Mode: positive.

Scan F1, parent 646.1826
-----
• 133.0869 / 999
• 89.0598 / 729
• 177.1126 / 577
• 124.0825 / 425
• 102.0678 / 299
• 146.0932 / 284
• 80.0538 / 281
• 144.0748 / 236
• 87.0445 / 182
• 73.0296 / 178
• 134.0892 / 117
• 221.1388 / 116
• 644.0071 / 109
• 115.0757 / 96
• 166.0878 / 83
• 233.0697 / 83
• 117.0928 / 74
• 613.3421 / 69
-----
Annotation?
Fragments with one fitting formula: 115.0757 C6H11O2+, 89.0598 C4H9O2+, 87.0445 C4H7O2+. Commonly read as 89.0598 (polyethylene glycol unit), though other structures fit. Retention 5.3 min.

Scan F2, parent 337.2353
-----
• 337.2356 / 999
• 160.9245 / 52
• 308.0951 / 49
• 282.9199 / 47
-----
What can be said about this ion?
Ion formula probably C18H34NaO4+. Retention 6.2 min.

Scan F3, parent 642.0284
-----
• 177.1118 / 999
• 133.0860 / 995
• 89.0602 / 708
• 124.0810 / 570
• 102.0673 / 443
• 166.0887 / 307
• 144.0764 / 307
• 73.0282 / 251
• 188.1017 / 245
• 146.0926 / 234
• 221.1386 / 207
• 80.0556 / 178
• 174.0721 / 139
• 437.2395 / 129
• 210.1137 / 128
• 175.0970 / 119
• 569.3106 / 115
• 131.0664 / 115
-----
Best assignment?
Fragments with one fitting formula: 144.0764 C5H10N3O2+, 133.0860 C6H13O3+, 89.0602 C4H9O2+, 73.0282 C3H5O2+. Commonly read as 133.0860 (polyethylene glycol unit), 89.0602 (polyethylene glycol unit), though other structures fit. Retention 5.4 min.

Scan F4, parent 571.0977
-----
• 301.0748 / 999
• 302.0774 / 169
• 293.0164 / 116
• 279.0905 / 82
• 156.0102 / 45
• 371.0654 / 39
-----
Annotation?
Formula candidates: C25H25NaO12P+ (score 0.34, explains 100%); C20H29O15P2+ (score 0.14, explains 100%). Retention 3.6 min.

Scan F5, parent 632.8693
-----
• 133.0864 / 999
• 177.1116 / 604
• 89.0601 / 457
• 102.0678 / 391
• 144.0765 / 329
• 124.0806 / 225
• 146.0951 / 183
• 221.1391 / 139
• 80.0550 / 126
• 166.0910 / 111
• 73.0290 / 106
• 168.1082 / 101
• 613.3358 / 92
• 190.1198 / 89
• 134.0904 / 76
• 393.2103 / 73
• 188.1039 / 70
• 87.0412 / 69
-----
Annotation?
Fragments with one fitting formula: 144.0765 C5H10N3O2+, 133.0864 C6H13O3+, 89.0601 C4H9O2+, 73.0290 C3H5O2+. Commonly read as 133.0864 (polyethylene glycol unit), 89.0601 (polyethylene glycol unit), though other structures fit. Retention 5.4 min.

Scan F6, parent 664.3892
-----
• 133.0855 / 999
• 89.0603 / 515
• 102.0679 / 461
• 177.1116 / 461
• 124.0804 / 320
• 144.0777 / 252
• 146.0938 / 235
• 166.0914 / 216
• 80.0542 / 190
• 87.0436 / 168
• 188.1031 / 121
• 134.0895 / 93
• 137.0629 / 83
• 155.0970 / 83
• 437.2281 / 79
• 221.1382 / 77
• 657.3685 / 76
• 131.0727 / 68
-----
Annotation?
Fragments with one fitting formula: 89.0603 C4H9O2+, 87.0436 C4H7O2+. Commonly read as 89.0603 (polyethylene glycol unit), though other structures fit. Retention 5.3 min.

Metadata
Acquired on: maXis
Run type: standard
Method: C18 positive ESI maXis
Material: standard mix
Dataset: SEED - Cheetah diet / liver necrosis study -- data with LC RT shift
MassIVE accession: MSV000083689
